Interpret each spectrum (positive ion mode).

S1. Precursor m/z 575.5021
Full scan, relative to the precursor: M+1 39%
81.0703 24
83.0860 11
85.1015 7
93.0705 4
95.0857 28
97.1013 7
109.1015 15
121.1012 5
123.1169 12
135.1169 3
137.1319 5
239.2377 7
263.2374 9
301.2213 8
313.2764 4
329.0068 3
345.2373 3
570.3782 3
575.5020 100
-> Ion formula C37H67O4+; adduct and structure open. Likely class: Glycerolipids. This scan alone may not settle the call. Eluted at 21.3 min. Energy setting: 25.
Fragment ions: 575.5020 C37H67O4+ (precursor); 263.2374 C18H31O+; 239.2377 C16H31O+; 137.1319 C10H17+; 135.1169 C10H15+; 123.1169 C9H15+; 121.1012 C9H13+; 109.1015 C8H13+; 97.1013 C7H13+; 95.0857 C7H11+; 93.0705 C7H9+; 85.1015 C6H13+; 83.0860 C6H11+; 81.0703 C6H9+

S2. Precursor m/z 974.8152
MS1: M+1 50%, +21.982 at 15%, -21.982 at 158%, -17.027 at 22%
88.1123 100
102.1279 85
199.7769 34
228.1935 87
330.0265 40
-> Tentative composition C63H108NO6+. Likely class: Glycerolipids. Eluted at 21.3 min. Energy setting: 25.

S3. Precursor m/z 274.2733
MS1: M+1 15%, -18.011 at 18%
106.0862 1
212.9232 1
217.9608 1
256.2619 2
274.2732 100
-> Ion formula C16H36NO2+; adduct and structure open. Eluted at 21.3 min. Energy setting: 25.

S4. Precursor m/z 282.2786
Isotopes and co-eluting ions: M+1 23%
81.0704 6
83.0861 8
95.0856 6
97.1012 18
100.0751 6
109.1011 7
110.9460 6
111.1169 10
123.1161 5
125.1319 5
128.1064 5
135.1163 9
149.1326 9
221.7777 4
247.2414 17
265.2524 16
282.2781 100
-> Tentatively the lipid FA 18:1 amide (C18H35NO, [M+H]+). Eluted at 21.4 min. Energy setting: 25.
Fragment ions: 282.2781 C18H36NO+ (precursor); 265.2524 C18H33O+ (NH3 lost); 247.2414 C18H31+ (H2O + NH3 lost); 149.1326 C11H17+; 135.1163 C10H15+; 128.1064 C7H14NO+; 125.1319 C9H17+; 123.1161 C9H15+; 111.1169 C8H15+; 109.1011 C8H13+; 100.0751 C5H10NO+; 97.1012 C7H13+; 95.0856 C7H11+; 83.0861 C6H11+; 81.0704 C6H9+

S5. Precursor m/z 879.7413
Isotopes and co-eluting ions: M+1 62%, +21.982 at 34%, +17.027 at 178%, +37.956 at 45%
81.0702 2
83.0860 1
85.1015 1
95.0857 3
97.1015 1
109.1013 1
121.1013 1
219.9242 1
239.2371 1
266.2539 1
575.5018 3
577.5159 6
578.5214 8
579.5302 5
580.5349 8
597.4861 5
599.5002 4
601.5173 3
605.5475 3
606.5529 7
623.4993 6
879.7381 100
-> Ion formula C55H100NaO6+; adduct and structure open. Likely class: Glycerolipids. This scan alone may not settle the call. Eluted at 21.4 min. Energy setting: 25.
Fragment ions: 879.7381 C55H100NaO6+ (precursor); 623.4993 C39H68NaO4+; 605.5475 C37H74NaO4+; 601.5173 C37H70NaO4+; 599.5002 C37H68NaO4+; 577.5159 C35H70NaO4+; 575.5018 C35H68NaO4+; 239.2371 C16H31O+; 121.1013 C9H13+; 109.1013 C8H13+; 97.1015 C7H13+; 95.0857 C7H11+; 85.1015 C6H13+; 83.0860 C6H11+; 81.0702 C6H9+

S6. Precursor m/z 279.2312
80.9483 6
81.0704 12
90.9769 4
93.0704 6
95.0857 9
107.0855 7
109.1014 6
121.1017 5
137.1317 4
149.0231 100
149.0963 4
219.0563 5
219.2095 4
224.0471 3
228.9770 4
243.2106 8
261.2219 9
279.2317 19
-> Ion formula C18H31O2+; adduct and structure open. The spectrum may be mixed. Eluted at 21.3 min. Energy setting: 25.

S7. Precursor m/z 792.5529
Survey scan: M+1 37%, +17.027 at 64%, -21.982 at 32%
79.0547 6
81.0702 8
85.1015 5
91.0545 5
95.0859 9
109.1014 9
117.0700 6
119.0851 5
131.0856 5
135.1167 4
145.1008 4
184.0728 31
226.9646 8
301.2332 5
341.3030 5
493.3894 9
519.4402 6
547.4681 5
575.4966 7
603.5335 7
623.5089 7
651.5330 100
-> Ion formula C45H79NO8P+; adduct and structure open. Eluted at 21.4 min. Energy setting: 25.

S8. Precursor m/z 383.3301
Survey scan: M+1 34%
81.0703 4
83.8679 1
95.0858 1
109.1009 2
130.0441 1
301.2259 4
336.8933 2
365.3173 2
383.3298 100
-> Tentative composition C27H43O+. This scan alone may not settle the call. Eluted at 21.3 min. Energy setting: 25.

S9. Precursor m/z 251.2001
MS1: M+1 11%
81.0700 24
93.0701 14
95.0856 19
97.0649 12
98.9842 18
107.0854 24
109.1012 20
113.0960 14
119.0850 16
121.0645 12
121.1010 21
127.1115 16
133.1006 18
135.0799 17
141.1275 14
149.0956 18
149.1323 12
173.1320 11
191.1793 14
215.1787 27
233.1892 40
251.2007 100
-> Ion formula C16H27O2+; adduct and structure open. Eluted at 21.4 min. Energy setting: 25.
Fragment ions: 251.2007 C16H27O2+ (precursor); 191.1793 C14H23+ (C2H4O2 lost); 173.1320 C13H17+ (C3H10O2 lost); 149.1323 C11H17+; 149.0956 C10H13O+; 141.1275 C9H17O+; 135.0799 C9H11O+; 133.1006 C10H13+; 127.1115 C8H15O+; 121.1010 C9H13+; 121.0645 C8H9O+; 119.0850 C9H11+; 113.0960 C7H13O+; 109.1012 C8H13+; 107.0854 C8H11+; 97.0649 C6H9O+; 95.0856 C7H11+; 93.0701 C7H9+; 81.0700 C6H9+

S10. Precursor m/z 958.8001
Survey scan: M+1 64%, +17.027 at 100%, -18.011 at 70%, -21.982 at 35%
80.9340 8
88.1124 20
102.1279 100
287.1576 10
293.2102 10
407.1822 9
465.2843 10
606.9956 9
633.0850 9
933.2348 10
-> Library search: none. Formula: undetermined. Low-mass fragments fit 102.1279 C6H16N+, 88.1124 C5H14N+. Eluted at 21.4 min. Energy setting: 25.

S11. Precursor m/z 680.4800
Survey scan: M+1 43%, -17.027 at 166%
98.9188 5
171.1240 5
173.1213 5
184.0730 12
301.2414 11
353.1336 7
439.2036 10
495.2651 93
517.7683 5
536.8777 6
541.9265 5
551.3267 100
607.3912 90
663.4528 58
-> Ion formula C42H67NO4P+; adduct and structure open. Likely class: Organic phosphoric acids and derivatives. Eluted at 21.3 min. Energy setting: 25.
Fragment ions: 663.4528 C42H64O4P+ (NH3 lost); 607.3912 C38H56O4P+ (C4H11N lost); 495.2651 C30H40O4P+; 439.2036 C26H32O4P+; 301.2414 C20H31NO+•; 184.0730 C5H15NO4P+

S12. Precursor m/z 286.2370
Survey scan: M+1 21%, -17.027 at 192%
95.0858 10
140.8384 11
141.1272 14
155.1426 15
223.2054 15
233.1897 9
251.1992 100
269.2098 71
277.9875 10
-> Ion formula C16H32NO3+; adduct and structure open. This scan alone may not settle the call. Eluted at 21.3 min. Energy setting: 25.

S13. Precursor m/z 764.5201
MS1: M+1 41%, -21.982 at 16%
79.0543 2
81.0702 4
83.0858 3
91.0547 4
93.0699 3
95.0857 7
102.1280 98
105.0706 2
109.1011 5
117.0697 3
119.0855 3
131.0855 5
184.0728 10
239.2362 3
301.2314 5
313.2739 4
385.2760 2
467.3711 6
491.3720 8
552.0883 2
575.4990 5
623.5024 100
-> Ion formula C43H75NO8P+; adduct and structure open. Eluted at 21.3 min. Energy setting: 25.

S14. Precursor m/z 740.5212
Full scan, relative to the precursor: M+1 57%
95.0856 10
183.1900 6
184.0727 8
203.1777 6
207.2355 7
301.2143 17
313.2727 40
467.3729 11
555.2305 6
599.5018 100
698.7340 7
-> Ion formula C41H75NO8P+; adduct and structure open. Likely class: Glycerophospholipids. This scan alone may not settle the call. Eluted at 21.2 min. Energy setting: 25.
Fragment ions: 599.5018 C39H67O4+; 467.3729 C28H51O5+; 184.0727 C5H15NO4P+; 95.0856 C7H11+

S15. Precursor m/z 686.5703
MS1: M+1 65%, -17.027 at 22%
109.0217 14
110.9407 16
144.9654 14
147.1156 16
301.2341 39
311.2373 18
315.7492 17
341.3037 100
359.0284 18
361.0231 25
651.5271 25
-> Tentative composition C43H76NO5+. This scan alone may not settle the call. Eluted at 21.4 min. Energy setting: 25.

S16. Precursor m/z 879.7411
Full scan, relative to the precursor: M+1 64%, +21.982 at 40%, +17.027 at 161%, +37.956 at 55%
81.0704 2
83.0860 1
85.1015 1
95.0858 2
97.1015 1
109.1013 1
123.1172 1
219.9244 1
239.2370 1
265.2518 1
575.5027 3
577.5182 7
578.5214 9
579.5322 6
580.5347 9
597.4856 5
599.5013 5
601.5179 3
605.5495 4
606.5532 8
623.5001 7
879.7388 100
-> Ion formula C55H100NaO6+; adduct and structure open. Likely class: Glycerolipids. This scan alone may not settle the call. Eluted at 21.3 min. Energy setting: 25.
Fragment ions: 879.7388 C55H100NaO6+ (precursor); 623.5001 C39H68NaO4+; 599.5013 C37H68NaO4+; 597.4856 C37H66NaO4+; 579.5322 C35H72NaO4+; 265.2518 C16H34NaO+; 239.2370 C16H31O+; 123.1172 C9H15+; 109.1013 C8H13+; 97.1015 C7H13+; 95.0858 C7H11+; 85.1015 C6H13+; 83.0860 C6H11+; 81.0704 C6H9+

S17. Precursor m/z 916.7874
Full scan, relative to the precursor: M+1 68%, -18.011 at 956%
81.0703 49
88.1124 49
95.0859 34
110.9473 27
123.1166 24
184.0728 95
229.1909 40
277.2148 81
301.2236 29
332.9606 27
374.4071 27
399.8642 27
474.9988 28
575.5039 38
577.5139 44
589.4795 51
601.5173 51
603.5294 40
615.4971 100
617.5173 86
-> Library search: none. Formula: undetermined. Low-mass fragments fit 123.1166 C9H15+, 95.0859 C7H11+, 88.1124 C5H14N+, 81.0703 C6H9+. Eluted at 21.4 min. Energy setting: 25.

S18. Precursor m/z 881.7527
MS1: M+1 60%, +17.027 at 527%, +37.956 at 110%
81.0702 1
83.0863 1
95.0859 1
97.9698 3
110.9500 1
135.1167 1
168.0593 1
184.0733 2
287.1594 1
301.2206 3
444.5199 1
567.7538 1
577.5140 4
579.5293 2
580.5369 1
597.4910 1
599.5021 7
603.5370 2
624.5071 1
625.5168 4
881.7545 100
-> C55H102NaO6+; most likely C55H102O6 as [M+Na]+. No structure assigned. Likely class: Glycerolipids. This scan alone may not settle the call. Eluted at 21.4 min. Energy setting: 25.
Fragment ions: 881.7545 C55H102NaO6+ (precursor); 625.5168 C39H70NaO4+; 624.5071 C39H69NaO4+•; 603.5370 C39H71O4+; 184.0733 C9H12O4+•; 135.1167 C10H15+; 95.0859 C7H11+; 83.0863 C6H11+; 81.0702 C6H9+

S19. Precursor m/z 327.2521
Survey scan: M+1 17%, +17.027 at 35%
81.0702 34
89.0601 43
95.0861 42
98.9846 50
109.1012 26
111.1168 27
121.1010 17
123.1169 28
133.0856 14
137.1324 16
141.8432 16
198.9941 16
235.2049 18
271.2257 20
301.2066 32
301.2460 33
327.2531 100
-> Tentative composition C19H35O4+. Eluted at 21.3 min. Energy setting: 25.
Fragment ions: 327.2531 C19H35O4+ (precursor); 137.1324 C10H17+; 123.1169 C9H15+; 121.1010 C9H13+; 111.1168 C8H15+; 109.1012 C8H13+; 95.0861 C7H11+; 81.0702 C6H9+

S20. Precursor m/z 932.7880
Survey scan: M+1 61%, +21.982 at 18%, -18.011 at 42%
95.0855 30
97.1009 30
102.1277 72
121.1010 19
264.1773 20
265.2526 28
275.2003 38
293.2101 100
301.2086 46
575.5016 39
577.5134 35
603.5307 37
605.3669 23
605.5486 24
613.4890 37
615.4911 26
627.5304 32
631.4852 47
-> Tentative composition C57H106NO8+. This spectrum alone may not be enough to confirm it. Eluted at 21.4 min. Energy setting: 25.

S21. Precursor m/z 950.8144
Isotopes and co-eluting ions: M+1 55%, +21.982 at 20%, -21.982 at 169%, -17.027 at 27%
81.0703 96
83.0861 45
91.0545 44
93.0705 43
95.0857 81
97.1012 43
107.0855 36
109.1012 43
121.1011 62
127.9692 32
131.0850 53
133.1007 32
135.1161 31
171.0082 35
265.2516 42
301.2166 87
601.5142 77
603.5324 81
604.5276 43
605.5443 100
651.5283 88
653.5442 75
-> Ion formula C61H108NO6+; adduct and structure open. Likely class: Glycerolipids. Eluted at 21.4 min. Energy setting: 25.
Fragment ions: 301.2166 C20H29O2+; 135.1161 C10H15+; 133.1007 C10H13+; 131.0850 C10H11+; 121.1011 C9H13+; 109.1012 C8H13+; 107.0855 C8H11+; 97.1012 C7H13+; 95.0857 C7H11+; 93.0705 C7H9+; 91.0545 C7H7+; 83.0861 C6H11+; 81.0703 C6H9+

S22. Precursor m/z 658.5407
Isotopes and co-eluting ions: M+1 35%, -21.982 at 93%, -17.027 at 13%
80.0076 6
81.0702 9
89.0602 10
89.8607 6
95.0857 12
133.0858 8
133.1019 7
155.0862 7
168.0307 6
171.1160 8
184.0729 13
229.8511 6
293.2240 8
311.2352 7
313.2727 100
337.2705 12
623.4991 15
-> Ion formula C41H72NO5+; adduct and structure open. This scan alone may not settle the call. Eluted at 21.3 min. Energy setting: 25.

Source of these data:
Acquired on: Thermo Q Exactive Plus Orbitrap
Run type: pooled QC
Method: positive mode, reversed phase C18
Sample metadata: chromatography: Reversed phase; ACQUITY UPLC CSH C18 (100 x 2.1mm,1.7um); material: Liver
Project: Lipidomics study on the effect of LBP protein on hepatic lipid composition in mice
